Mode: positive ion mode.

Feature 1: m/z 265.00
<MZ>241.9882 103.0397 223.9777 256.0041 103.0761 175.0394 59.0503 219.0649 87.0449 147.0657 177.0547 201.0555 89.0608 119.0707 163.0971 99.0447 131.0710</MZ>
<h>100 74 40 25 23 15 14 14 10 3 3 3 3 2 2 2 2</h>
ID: Formula: undetermined. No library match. Retention 10.3 min.

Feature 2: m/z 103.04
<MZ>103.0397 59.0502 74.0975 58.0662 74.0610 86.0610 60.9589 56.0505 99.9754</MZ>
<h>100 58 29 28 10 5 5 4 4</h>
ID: Formula: undetermined. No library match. Retention 10.6 min.

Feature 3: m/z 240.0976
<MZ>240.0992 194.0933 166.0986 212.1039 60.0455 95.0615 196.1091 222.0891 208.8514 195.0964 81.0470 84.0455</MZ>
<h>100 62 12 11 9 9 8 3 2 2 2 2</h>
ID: Small ions: 95.0615 C5H7N2+. Formula: undetermined. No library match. Retention 10.6 min.

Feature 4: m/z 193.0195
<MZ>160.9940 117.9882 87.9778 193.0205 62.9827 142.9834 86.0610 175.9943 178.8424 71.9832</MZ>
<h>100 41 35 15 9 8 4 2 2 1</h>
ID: Reads as inorganic or metal-containing ion. Confidence 0.80. Retention 10.6 min.

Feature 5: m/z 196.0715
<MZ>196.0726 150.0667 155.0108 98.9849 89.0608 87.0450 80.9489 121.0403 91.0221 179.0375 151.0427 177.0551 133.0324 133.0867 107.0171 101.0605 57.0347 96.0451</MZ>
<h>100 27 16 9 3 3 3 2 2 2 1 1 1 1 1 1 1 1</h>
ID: Small ions: 89.0608 C4H9O2+, 87.0450 C4H7O2+. Formula: undetermined. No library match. Retention 10.3 min.

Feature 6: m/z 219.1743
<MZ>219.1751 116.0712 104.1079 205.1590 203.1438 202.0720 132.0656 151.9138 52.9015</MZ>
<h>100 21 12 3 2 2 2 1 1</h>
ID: Formula: undetermined. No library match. Retention 11.2 min.

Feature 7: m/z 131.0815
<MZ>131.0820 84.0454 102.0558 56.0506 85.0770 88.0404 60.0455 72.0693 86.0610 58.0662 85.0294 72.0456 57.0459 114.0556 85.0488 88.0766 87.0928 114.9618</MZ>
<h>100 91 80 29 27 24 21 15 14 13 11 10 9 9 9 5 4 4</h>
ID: Small ions: 102.0558 C4H8NO2+, 85.0770 C4H9N2+, 84.0454 C4H6NO+. Often a marker: 84.0454 (glutamate or glutamine fragment); isomers are possible. Formula: undetermined. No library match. Retention 10.4 min.

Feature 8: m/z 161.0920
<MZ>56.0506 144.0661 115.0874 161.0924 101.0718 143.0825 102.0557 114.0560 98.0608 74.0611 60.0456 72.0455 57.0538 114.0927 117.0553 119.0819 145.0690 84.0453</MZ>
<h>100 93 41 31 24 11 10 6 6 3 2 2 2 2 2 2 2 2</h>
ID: Small ions: 144.0661 C6H10NO3+, 115.0874 C5H11N2O+, 101.0718 C4H9N2O+. Formula: undetermined. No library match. Retention 10.5 min.

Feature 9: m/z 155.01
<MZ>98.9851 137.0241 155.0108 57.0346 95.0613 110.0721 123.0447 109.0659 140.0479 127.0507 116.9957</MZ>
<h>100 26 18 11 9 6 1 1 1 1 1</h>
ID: Formula: undetermined. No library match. Retention 10.4 min.

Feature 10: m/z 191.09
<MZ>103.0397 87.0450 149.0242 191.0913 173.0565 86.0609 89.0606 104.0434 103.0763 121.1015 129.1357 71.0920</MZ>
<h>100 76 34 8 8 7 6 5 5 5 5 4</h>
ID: Small ions: 86.0609 C4H8NO+. Formula: undetermined. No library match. Retention 10.6 min.

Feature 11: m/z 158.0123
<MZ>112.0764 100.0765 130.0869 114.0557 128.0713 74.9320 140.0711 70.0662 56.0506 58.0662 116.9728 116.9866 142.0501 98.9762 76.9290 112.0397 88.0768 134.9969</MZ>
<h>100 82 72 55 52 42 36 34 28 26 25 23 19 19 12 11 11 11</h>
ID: Reads as inorganic or metal-containing ion. A better scan would help confirm this. Confidence 0.73. Retention 10.2 min.

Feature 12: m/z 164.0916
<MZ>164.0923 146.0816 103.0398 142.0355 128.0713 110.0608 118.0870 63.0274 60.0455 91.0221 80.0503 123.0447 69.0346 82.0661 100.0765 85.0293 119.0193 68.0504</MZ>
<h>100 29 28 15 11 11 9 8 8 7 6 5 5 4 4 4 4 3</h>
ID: Small ions: 146.0816 C6H12NO3+, 118.0870 C5H12NO2+, 103.0398 C4H7O3+. Formula: undetermined. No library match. Retention 10.2 min.

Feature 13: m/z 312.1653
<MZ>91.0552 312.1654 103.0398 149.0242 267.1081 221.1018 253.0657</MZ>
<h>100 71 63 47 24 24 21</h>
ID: Small ions: 103.0398 C4H7O3+, 91.0552 C7H7+. Often a marker: 91.0552 (benzyl or tropylium); isomers are possible. Formula: undetermined. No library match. Retention 10.6 min.

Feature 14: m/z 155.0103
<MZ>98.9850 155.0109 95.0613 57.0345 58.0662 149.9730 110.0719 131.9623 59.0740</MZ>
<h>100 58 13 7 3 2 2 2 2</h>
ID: Formula: undetermined. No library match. Retention 11.2 min.

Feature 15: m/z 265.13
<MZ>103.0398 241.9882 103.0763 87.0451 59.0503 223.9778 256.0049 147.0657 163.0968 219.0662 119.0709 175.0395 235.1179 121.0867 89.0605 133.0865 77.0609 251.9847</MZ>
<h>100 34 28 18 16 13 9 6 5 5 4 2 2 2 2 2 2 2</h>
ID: Small ions: 103.0763 C5H11O2+, 103.0398 C4H7O3+, 87.0451 C4H7O2+. Formula: undetermined. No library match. Retention 10.2 min.

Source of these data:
Organism or sample type: Cellulomonas_sp
MS platform: Q Exactive
Preparation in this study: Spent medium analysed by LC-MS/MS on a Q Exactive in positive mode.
Strain: URHD0024
Method: Q Exactive, positive mode, LC-MS/MS
Treatment: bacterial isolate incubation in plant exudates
Material: spent medium
Study: Avena isolates exudates uptake
